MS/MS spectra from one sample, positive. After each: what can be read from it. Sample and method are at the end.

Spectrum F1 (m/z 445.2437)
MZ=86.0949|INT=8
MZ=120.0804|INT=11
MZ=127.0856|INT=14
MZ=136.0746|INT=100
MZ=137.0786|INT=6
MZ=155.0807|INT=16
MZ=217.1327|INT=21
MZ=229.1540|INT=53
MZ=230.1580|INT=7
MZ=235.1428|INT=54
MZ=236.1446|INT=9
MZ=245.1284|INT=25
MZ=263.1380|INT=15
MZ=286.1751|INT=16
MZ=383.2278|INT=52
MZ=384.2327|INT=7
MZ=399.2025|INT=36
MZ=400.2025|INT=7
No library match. No confident formula. Neutral losses: C2H6O to 399.2025. By mass alone: 120.0804 C8H10N+. It comes off at 167 s.

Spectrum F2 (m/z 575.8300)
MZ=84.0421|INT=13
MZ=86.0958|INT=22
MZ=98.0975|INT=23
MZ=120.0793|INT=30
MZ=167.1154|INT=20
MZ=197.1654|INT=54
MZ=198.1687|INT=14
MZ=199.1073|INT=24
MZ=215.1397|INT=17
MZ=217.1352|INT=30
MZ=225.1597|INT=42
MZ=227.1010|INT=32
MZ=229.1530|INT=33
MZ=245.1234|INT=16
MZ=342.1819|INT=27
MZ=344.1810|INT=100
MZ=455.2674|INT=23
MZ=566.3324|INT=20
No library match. No confident formula. By mass alone: 86.0958 C5H12N+. It comes off at 183 s.

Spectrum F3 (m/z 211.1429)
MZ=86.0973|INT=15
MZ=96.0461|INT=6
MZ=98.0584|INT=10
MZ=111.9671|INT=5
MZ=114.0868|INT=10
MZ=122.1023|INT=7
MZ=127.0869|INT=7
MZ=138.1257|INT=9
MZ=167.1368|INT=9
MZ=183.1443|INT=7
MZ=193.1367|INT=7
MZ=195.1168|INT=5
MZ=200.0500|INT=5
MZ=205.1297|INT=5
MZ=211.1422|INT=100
Tentatively Cyclo(proline-leucine), CC(C)CC1NC(=O)C2CCCN2C1=O or a related isomer (C11H18N2O2, [M+H]+). It comes off at 184 s.

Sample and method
Mass spectrometer: maXis
Method: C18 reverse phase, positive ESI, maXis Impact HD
Run type: blank
Dataset: HMP cultures full set
MassIVE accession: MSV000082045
